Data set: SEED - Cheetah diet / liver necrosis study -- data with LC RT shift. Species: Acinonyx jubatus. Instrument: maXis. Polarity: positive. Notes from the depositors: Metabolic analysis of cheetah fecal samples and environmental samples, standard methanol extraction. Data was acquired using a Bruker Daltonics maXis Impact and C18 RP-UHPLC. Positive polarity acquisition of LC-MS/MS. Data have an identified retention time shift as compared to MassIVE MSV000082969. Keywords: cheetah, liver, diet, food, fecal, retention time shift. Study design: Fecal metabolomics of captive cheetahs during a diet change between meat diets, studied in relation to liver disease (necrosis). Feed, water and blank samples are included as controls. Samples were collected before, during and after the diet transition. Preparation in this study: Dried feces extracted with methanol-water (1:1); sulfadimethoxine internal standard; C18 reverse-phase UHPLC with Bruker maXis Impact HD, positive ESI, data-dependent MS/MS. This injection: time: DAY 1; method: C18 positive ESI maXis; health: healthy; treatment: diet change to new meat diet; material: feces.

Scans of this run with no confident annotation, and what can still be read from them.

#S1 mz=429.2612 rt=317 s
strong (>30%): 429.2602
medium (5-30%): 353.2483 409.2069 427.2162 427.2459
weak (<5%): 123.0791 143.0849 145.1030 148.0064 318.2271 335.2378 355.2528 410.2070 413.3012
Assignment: Ion formula C24H38NaO5+; adduct and structure open.

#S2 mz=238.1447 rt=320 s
strong (>30%): 178.1234 [C11H16NO+ (C2H4O2 lost)]
medium (5-30%): 109.0649 [C7H9O+] 119.0856 [C9H11+] 136.1124 [C9H14N+] 148.0772 179.1259 238.1449 [precursor]
weak (<5%): 108.0822 109.1025 121.0881 137.0963 [C9H13O+] 137.1149 150.1300 162.0917 [C10H12NO+ (C3H8O2 lost)]
Assignment: Ion C13H20NO3+, likely [M+H]+ of C13H19NO3; structure open.

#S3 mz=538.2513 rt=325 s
strong (>30%): 538.2516 [precursor]
medium (5-30%): 502.2298 [C30H30F2N3O2+ (2 H2O lost)] 520.2401 [C30H32F2N3O3+ (H2O lost)] 521.2441
weak (<5%): 148.0022 162.1142 464.2731 503.2379 [C30H31F2N3O2+•] 503.4576 504.2314 522.2470 535.3547 536.2335 536.3591
Assignment: Tentative composition C30H34F2N3O4+. A better scan would help confirm this.
Ranked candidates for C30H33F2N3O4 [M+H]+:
  0.14 CC(C)(O)c1ccc(CN2CCC(c3ccc4ncc(C5CCC(=O)NC5=O)cc4c3F)C(C)(O)C2)cc1F
  0.04 Cc1cccc(C(F)F)c1Oc1ccc(C(C)(C)O)cc1-c1cn(C)c(=O)c2[nH]c(C(=O)NC(C)(C)C)cc12
  0.82 none of these

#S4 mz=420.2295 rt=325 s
strong (>30%): 166.0868 [C9H12NO2+] 295.1453 [C18H19N2O2+]
medium (5-30%): 130.0655 [C9H8N+] 180.1019 [C10H14NO2+] 296.1469
weak (<5%): 164.0691 167.0931 235.1254 277.1350 280.1200
Assignment: Tentative composition C25H30N3O3+.

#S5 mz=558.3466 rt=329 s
strong (>30%): 504.3150 [C29H46NO4S+ (3 H2O lost)] 505.3191
medium (5-30%): 119.0878 126.0218 [C2H8NO3S+] 159.1193 161.1339 227.1772 241.1946 [C18H25+] 250.1107 [C10H20NO4S+] 253.1957 [C19H25+] 379.3022 [C24H43OS+] 380.3050 502.2972 506.3169
Assignment: Ion C29H52NO7S+, likely [M+H]+ of C29H51NO7S; structure open. Class: Steroids and steroid derivatives.
Ranked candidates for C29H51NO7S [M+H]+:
  0.44 CC(CCCC(C)C1CCC2C3C(O)CC4CC(O)CCC4(C)C3CC(O)C12C)C(=O)NCCS(=O)(=O)O
  0.56 none of these

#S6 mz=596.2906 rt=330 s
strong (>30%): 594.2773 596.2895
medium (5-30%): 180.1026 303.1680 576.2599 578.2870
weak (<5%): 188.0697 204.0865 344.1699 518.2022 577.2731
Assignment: Ranked ion formulas (unconfirmed): C26H46NO14+ (score 0.35, explains 79%).

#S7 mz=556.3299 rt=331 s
strong (>30%): 379.2974 502.2984 [C29H44NO4S+ (3 H2O lost)] 504.3163
medium (5-30%): 145.0999 147.1143 159.1178 [C12H15+] 213.1640 [C16H21+] 250.1120 [C10H20NO4S+] 253.1964 [C19H25+] 255.2125 281.2251 357.2780 [C24H37O2+] 503.3040 505.3146 [C29H45O7+ (H5NS lost)]
Assignment: Ion formula C29H50NO7S+; adduct and structure open. Class: Steroids and steroid derivatives.

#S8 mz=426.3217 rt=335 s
strong (>30%): 355.2631 [C24H35O2+ (H9NO3 lost)]
medium (5-30%): 199.1484 [C15H19+] 213.1638 [C16H21+] 227.1799 [C17H23+] 245.1547 337.2508 356.2662 373.2738 [C24H37O3+ (2 H2O + NH3 lost)] 393.2123 411.2219
weak (<5%): 145.1023 [C11H13+] 247.1709 319.2430 357.2691
Assignment: Tentatively cholic acid, CC(CCC(=O)O)C1CCC2C3C(O)CC4CC(O)CCC4(C)C3CC(O)C12C or a related isomer (C24H40O5, [M+NH4]+). Class: Steroids and steroid derivatives. Another ion of the same compound would help confirm this.

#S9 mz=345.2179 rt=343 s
strong (>30%): 284.2001 [C19H26NO+ (CH3NO2 lost)] 285.1972 [C18H25N2O+ (C2H4O2 lost)] 345.2167 [precursor]
medium (5-30%): 146.0608 [C9H8NO+] 147.0566 161.0695 180.1018 [C10H14NO2+] 184.0748 185.0739 201.0640 206.0674 216.0659 [C12H10NO3+] 219.0763 [C11H11N2O3+] 286.2016
Assignment: Ion C20H29N2O3+, likely [M+H]+ of C20H28N2O3; structure open.

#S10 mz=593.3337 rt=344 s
strong (>30%): 180.1022 [C10H14NO2+] 303.1707 [C17H23N2O3+]
medium (5-30%): 124.0759 [C7H10NO+] 181.1058 304.1737 343.1663 [C19H23N2O4+] 344.1728 468.2501 [C26H34N3O5+]
weak (<5%): 469.2531
Assignment: Tentatively Urobilinogen, CCC1=C(C)C(Cc2[nH]c(Cc3[nH]c(CC4NC(=O)C(C)=C4CC)c(C)c3CCC(=O)O)c(CCC(=O)O)c2C)NC1=O (C33H44N4O6, [M+H]+). Class: Tetrapyrroles and derivatives.
Ranked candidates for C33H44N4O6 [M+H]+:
  0.65 Urobilinogen, CCC1=C(C)C(Cc2[nH]c(Cc3[nH]c(CC4NC(=O)C(C)=C4CC)c(C)c3CCC(=O)O)c(CCC(=O)O)c2C)NC1=O
  0.06 CCC1=C(C)C(Cc2[nH]c(Cc3[nH]c(CC4NC(=O)C(CC)=C4C)c(C)c3CCC(=O)O)c(CCC(=O)O)c2C)NC1=O
  0.29 none of these

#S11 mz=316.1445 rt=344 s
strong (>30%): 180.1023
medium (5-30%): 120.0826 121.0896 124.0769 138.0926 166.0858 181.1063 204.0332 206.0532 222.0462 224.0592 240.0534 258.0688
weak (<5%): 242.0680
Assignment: Probably not a sample metabolite as such: calcium adduct ion, CaC13H26NO5+.

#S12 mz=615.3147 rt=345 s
strong (>30%): 202.0838 [C10H13NNaO2+] 313.1539 325.1522
medium (5-30%): 146.0586 180.1023 [C10H14NO2+] 203.0868 281.1659 [C18H21N2O+] 314.1577 315.1672 326.1568 490.2360 615.3130 [precursor]
weak (<5%): 190.0816 327.1678
Assignment: [M+Na]+ of C33H44N4O6, probably Urobilinogen, CCC1=C(C)C(Cc2[nH]c(Cc3[nH]c(CC4NC(=O)C(C)=C4CC)c(C)c3CCC(=O)O)c(CCC(=O)O)c2C)NC1=O. Class: Tetrapyrroles and derivatives.
Ranked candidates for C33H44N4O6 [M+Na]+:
  0.72 Urobilinogen, CCC1=C(C)C(Cc2[nH]c(Cc3[nH]c(CC4NC(=O)C(C)=C4CC)c(C)c3CCC(=O)O)c(CCC(=O)O)c2C)NC1=O
  0.08 CCC1=C(C)C(Cc2[nH]c(Cc3[nH]c(CC4NC(=O)C(CC)=C4C)c(C)c3CCC(=O)O)c(CCC(=O)O)c2C)NC1=O
  0.20 none of these

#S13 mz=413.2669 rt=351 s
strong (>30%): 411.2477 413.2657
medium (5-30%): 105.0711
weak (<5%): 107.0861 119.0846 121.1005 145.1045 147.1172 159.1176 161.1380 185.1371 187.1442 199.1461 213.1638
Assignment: Ion C24H38NaO4+, likely [M+Na]+ of C24H38O4; structure open.

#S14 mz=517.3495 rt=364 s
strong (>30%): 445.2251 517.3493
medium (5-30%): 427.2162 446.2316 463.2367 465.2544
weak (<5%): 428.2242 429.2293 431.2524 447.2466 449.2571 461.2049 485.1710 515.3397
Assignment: Tentative composition C29H50NaO6+. A better scan would help confirm this.

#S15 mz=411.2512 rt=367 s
strong (>30%): 119.0858 [C9H11+] 411.2516 [precursor]
medium (5-30%): 91.0550 [C7H7+] 107.0861 [C8H11+] 120.0891 135.0815 [C9H11O+]
weak (<5%): 133.0626 [C7H10NaO+] 159.1170 161.1337 197.1342 337.2556 355.2615 356.2672 395.2992
Assignment: Ion C24H36NaO4+, likely [M+Na]+ of C24H36O4; structure open. Class: Steroids and steroid derivatives. A better scan would help confirm this.
Ranked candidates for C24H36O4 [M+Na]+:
  0.48 3,12-Diketocholanic acid, CC(CCC(=O)O)C1CCC2C3CCC4CC(=O)CCC4(C)C3CC(=O)C12C
  0.05 CC(C=CC(=O)O)C1CCC2C3C(=O)CC4CC(O)CCC4(C)C3CCC12C
  0.47 none of these
